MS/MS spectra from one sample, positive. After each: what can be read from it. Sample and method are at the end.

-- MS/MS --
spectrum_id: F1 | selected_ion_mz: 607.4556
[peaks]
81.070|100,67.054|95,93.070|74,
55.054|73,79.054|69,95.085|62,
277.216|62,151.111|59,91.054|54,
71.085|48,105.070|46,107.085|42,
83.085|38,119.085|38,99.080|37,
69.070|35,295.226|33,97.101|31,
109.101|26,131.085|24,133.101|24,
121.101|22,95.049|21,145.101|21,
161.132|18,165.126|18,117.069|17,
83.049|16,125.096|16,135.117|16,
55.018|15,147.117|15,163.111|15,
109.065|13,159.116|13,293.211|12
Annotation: Candidate ion formulas, none certain: C36H63O7+, score 0.57. If right, neutral C36H62O7, [M+H]+. Assuming C36H63O7+: main product ions: 295.226 C18H31O3+, 293.211 C18H29O3+, 277.216 C18H29O2+, 165.126 C11H17O+, 163.111 C11H15O+, 161.132 C12H17+, 159.116 C12H15+, 151.111 C10H15O+, 147.117 C11H15+, 145.101 C11H13+, 135.117 C10H15+, 133.101 C10H13+, 131.085 C10H11+, 125.096 C8H13O+, 121.101 C9H13+, 119.085 C9H11+, 117.069 C9H9+, 109.101 C8H13+, 109.065 C7H9O+, 107.085 C8H11+, 105.070 C8H9+, 99.080 C6H11O+, 97.101 C7H13+, 95.085 C7H11+, 95.049 C6H7O+, 93.070 C7H9+, 91.054 C7H7+, 83.085 C6H11+, 83.049 C5H7O+, 81.070 C6H9+, 79.054 C6H7+, 71.085 C5H11+, 69.070 C5H9+, 67.054 C5H7+, 55.054 C4H7+, 55.018 C3H3O+. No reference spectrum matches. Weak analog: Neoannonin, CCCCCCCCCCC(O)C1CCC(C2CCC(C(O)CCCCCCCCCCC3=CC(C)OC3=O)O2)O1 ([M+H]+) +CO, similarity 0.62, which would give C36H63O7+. Collision energy 27.5.

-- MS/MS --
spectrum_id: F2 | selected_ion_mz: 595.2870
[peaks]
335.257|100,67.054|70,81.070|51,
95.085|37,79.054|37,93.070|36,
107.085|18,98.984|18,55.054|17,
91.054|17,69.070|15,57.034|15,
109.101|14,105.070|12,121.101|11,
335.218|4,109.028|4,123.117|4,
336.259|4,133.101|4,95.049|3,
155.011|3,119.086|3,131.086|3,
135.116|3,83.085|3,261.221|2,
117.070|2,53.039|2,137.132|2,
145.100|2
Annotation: A weak lead: LPI 18:3, C27H47O12P, [M+H]+. (p = 0.64). Collision energy 27.5.
Fragment ions: 55.054 C4H7+; 57.034 C3H5O+; 67.054 C5H7+; 69.070 C5H9+; 79.054 C6H7+; 81.070 C6H9+; 91.054 C7H7+; 93.070 C7H9+; 95.085 C7H11+; 98.984 H4O4P+; 105.070 C8H9+; 107.085 C8H11+; 109.028 C6H5O2+; 109.101 C8H13+; 121.101 C9H13+; 335.257 C21H35O3+

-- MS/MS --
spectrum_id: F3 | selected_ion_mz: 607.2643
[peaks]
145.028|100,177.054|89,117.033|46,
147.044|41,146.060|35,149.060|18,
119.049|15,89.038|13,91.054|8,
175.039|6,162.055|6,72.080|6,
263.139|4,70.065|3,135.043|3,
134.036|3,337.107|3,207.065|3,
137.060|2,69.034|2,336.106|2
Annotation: Ion formula probably C33H39N2O9+. (p = 0.85). Collision energy 27.5.
Fragment ions: 72.080 C4H10N+; 89.038 C7H5+; 91.054 C7H7+; 117.033 C8H5O+; 119.049 C8H7O+; 145.028 C9H5O2+; 146.060 C9H8NO+; 147.044 C9H7O2+; 149.060 C9H9O2+; 162.055 C9H8NO2+; 175.039 C10H7O3+; 177.054 C10H9O3+

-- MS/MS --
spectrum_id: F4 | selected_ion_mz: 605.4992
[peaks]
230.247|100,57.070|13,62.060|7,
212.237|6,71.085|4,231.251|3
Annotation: Small ions: 62.060 C2H8NO+, 57.070 C4H9+. Candidate ion formulas, none certain: C35H65N4O4+, score 0.15. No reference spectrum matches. Collision energy 27.5.

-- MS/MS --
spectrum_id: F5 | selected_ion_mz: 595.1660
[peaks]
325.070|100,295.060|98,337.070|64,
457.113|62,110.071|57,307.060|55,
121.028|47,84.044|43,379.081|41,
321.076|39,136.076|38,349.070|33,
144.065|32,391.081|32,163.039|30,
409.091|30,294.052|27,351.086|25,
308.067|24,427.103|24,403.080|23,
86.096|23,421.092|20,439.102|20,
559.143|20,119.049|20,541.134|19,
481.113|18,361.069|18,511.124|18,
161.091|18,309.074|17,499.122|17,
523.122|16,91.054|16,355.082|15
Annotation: Precursor loses 3 H2O to 541.134. Small ions: 161.091 C6H13N2O3+, 144.065 C6H10NO3+, 136.076 C8H10NO+, 110.071 C5H8N3+, 91.054 C7H7+, 86.096 C5H12N+, 84.044 C4H6NO+. Often a marker: 136.076 (tyrosine immonium), 110.071 (histidine immonium), 91.054 (benzyl or tropylium); isomers are possible. Formula: undetermined. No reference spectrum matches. Collision energy 27.5.

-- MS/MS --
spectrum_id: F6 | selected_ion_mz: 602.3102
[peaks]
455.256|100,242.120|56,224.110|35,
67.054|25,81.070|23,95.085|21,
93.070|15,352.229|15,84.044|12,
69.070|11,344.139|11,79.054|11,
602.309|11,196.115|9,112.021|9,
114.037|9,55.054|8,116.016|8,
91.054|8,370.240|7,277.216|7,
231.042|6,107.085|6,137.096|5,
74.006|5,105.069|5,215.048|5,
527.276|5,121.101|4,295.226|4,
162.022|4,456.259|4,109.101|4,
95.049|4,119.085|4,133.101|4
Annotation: Small ions: 137.096 C9H13O+, 107.085 C8H11+, 95.085 C7H11+, 93.070 C7H9+, 91.054 C7H7+, 84.044 C4H6NO+, 81.070 C6H9+, 79.054 C6H7+, 69.070 C5H9+, 67.054 C5H7+, 55.054 C4H7+. Formula: undetermined. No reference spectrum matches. Collision energy 27.5.

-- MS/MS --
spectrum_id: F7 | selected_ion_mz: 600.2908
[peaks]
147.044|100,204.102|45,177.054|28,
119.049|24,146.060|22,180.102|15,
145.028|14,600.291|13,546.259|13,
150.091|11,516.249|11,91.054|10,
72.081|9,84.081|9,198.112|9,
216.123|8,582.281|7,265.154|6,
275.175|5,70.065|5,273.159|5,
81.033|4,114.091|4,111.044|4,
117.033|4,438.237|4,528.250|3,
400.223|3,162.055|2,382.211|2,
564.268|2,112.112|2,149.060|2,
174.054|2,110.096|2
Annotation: Ion C31H42N3O9+, likely [M+H]+ of C31H41N3O9; structure open. (p = 0.82). Collision energy 27.5.
Fragment ions: 70.065 C4H8N+; 72.081 C4H10N+; 81.033 C5H5O+; 84.081 C5H10N+; 91.054 C7H7+; 111.044 C6H7O2+; 114.091 C6H12NO+; 117.033 C8H5O+; 119.049 C8H7O+; 145.028 C9H5O2+; 146.060 C9H8NO+; 147.044 C9H7O2+; 150.091 C9H12NO+; 177.054 C10H9O3+; 180.102 C10H14NO2+; 198.112 C10H16NO3+; 204.102 C12H14NO2+; 216.123 C10H18NO4+; 265.154 C14H21N2O3+; 273.159 C16H21N2O2+; 275.175 C16H23N2O2+; 516.249 C30H34N3O5+; 546.259 C31H36N3O6+; 582.281 C31H40N3O8+; 600.291 C31H42N3O9+ precursor

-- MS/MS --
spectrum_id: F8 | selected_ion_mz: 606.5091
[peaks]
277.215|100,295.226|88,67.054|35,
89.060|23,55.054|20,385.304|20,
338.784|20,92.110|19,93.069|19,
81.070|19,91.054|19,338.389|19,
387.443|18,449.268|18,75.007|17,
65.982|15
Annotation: Ion formula probably C37H68NO5+. (p = 0.74). Collision energy 27.5.
Fragment ions: 55.054 C4H7+; 67.054 C5H7+; 75.007 C2H3O3+; 81.070 C6H9+; 91.054 C7H7+; 93.069 C7H9+; 295.226 C18H31O3+

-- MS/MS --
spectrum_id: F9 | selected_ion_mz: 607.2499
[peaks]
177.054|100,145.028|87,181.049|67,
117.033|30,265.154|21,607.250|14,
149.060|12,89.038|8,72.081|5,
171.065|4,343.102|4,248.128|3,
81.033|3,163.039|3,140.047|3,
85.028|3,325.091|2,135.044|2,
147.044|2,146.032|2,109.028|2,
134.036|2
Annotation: Ion C29H39N2O12+, likely [M+H]+ of C29H38N2O12; structure open. (p = 0.87). Collision energy 27.5.
Structure candidates for C29H38N2O12 [M+H]+, most likely first: COc1cc(C=CC(=O)NCCCCN)ccc1OC1OC(COC(=O)c2cc(OC)c(O)c(OC)c2)C(O)C(O)C1O (in silico) 19%; none of these 81%
Fragment ions: 72.081 C4H10N+; 89.038 C7H5+; 117.033 C8H5O+; 145.028 C9H5O2+; 149.060 C9H9O2+; 177.054 C10H9O3+; 181.049 C9H9O4+; 265.154 C14H21N2O3+; 607.250 C29H39N2O12+ precursor

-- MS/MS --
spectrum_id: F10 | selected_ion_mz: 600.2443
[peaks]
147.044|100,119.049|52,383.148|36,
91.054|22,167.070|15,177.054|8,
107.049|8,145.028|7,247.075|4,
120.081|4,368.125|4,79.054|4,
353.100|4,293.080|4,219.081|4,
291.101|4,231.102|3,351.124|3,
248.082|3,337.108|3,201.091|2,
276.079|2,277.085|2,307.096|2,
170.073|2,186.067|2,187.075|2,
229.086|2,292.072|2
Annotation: Candidate ion formulas, none certain: C31H38NO11+, score 0.69. Assuming C31H38NO11+: fragment formulas: 383.148 C22H23O6+, 353.100 C20H17O6+, 247.075 C17H11O2+, 177.054 C10H9O3+, 167.070 C9H11O3+, 147.044 C9H7O2+, 145.028 C9H5O2+, 120.081 C8H10N+, 119.049 C8H7O+, 107.049 C7H7O+, 91.054 C7H7+, 79.054 C6H7+. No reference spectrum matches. Collision energy 27.5.

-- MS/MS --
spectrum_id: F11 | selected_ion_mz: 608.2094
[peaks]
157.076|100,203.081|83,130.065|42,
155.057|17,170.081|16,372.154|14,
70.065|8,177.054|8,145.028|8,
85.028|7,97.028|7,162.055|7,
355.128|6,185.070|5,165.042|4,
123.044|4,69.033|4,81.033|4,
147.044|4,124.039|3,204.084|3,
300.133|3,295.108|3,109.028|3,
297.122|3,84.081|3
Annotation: Small ions: 170.081 C8H12NO3+, 157.076 C10H9N2+, 130.065 C9H8N+, 97.028 C5H5O2+, 85.028 C4H5O2+, 70.065 C4H8N+. Often a marker: 130.065 (indole methylene); isomers are possible. Formula: undetermined. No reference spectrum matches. Collision energy 27.5.

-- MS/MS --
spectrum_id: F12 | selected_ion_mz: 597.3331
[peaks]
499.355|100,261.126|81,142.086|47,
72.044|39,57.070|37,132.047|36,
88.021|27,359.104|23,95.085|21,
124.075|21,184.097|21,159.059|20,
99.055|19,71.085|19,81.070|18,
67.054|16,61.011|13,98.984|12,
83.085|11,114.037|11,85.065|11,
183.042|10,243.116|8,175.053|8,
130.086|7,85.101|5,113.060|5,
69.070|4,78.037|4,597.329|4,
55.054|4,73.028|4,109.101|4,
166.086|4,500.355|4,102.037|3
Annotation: [M+H]+ of C27H53N2O8PS; a weak lead is hexadecanoyl-4'-phosphopantetheine, CCCCCCCCCCCCCCCC(=O)SCCNC(=O)CCNC(=O)C(O)C(C)(C)COP(=O)(O)O or something close to it. (p = 0.50). Collision energy 27.5.
Structure candidates for C27H53N2O8PS [M+H]+, most likely first: hexadecanoyl-4'-phosphopantetheine, CCCCCCCCCCCCCCCC(=O)SCCNC(=O)CCNC(=O)C(O)C(C)(C)COP(=O)(O)O 50%; none of these 50%
Fragment ions: 55.054 C4H7+; 57.070 C4H9+; 61.011 C2H5S+; 67.054 C5H7+; 69.070 C5H9+; 71.085 C5H11+; 72.044 C3H6NO+; 73.028 C3H5O2+; 78.037 C2H8NS+; 81.070 C6H9+; 83.085 C6H11+; 85.065 C5H9O+; 85.101 C6H13+; 88.021 C3H6NS+; 95.085 C7H11+; 98.984 H4O4P+; 99.055 C4H7N2O+; 113.060 C6H9O2+; 114.037 C5H8NS+; 124.075 C7H10NO+; 130.086 C6H12NO2+; 132.047 C5H10NOS+; 142.086 C7H12NO2+; 159.059 C6H11N2OS+; 183.042 C5H12O5P+; 184.097 C9H14NO3+; 359.104 C11H24N2O7PS+; 499.355 C27H51N2O4S+; 597.329 C27H54N2O8PS+ precursor

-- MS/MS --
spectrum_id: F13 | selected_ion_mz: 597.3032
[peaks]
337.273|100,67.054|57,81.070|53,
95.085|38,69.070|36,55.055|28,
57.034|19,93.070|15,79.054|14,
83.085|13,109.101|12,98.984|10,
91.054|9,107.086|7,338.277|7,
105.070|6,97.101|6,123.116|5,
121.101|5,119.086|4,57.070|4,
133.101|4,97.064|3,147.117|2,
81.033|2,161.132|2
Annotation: A weak lead: LPI 18:2, C27H49O12P, [M+H]+. (p = 0.66). Collision energy 27.5.
Fragment ions: 55.055 C4H7+; 57.034 C3H5O+; 57.070 C4H9+; 67.054 C5H7+; 69.070 C5H9+; 79.054 C6H7+; 81.070 C6H9+; 83.085 C6H11+; 91.054 C7H7+; 93.070 C7H9+; 95.085 C7H11+; 97.101 C7H13+; 98.984 H4O4P+; 105.070 C8H9+; 107.086 C8H11+; 109.101 C8H13+; 119.086 C9H11+; 121.101 C9H13+; 123.116 C9H15+; 337.273 C21H37O3+

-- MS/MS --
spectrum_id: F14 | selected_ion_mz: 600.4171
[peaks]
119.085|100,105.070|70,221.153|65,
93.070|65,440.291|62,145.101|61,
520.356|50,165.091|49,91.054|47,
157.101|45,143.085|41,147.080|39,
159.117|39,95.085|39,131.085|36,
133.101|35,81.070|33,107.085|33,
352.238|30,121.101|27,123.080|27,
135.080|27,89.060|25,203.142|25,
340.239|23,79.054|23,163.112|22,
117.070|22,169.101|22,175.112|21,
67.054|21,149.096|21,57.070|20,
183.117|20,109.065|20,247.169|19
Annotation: Small ions: 169.101 C13H13+, 165.091 C10H13O2+, 163.112 C11H15O+, 159.117 C12H15+, 157.101 C12H13+, 149.096 C10H13O+, 145.101 C11H13+, 143.085 C11H11+, 135.080 C9H11O+, 133.101 C10H13+, 131.085 C10H11+, 123.080 C8H11O+, 121.101 C9H13+, 119.085 C9H11+, 117.070 C9H9+, 109.065 C7H9O+, 107.085 C8H11+, 105.070 C8H9+, 95.085 C7H11+, 93.070 C7H9+, 91.054 C7H7+, 89.060 C4H9O2+, 81.070 C6H9+, 79.054 C6H7+, 67.054 C5H7+, 57.070 C4H9+. Often a marker: 91.054 (benzyl or tropylium), 89.060 (polyethylene glycol unit); isomers are possible. Formula: undetermined. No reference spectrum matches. Collision energy 27.5.

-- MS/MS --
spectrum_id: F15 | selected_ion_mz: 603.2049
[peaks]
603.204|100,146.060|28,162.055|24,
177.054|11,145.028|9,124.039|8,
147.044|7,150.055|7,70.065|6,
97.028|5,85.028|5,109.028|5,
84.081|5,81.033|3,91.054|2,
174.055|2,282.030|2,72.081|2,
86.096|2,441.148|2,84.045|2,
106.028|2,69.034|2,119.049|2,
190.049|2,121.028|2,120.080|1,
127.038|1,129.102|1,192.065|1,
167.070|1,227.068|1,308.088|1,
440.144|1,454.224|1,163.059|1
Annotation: Small ions: 129.102 C6H13N2O+, 127.038 C6H7O3+, 124.039 C6H6NO2+, 120.080 C8H10N+, 119.049 C8H7O+, 109.028 C6H5O2+, 97.028 C5H5O2+, 91.054 C7H7+, 86.096 C5H12N+, 85.028 C4H5O2+, 84.081 C5H10N+, 84.045 C4H6NO+, 81.033 C5H5O+, 72.081 C4H10N+, 70.065 C4H8N+, 69.034 C4H5O+. Often a marker: 84.081 (lysine or pipecolate immonium), 70.065 (proline immonium); isomers are possible. Candidate ion formulas, none certain: C25H35N2O15+, score 0.18. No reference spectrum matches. Collision energy 27.5.

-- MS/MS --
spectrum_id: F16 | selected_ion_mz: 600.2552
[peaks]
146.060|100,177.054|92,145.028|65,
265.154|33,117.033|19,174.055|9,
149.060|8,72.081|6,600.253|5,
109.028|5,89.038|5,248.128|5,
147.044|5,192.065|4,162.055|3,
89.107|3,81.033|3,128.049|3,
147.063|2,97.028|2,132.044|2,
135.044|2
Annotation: Small ions: 109.028 C6H5O2+, 72.081 C4H10N+. Candidate ion formulas, none certain: C30H38N3O10+, score 0.21. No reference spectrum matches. Collision energy 27.5.

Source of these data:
Organism listed for the study: Zea mays
MS platform: Q Exactive
Study: Reference metabolome of Zea mays, several tissues, redundant spectra removed
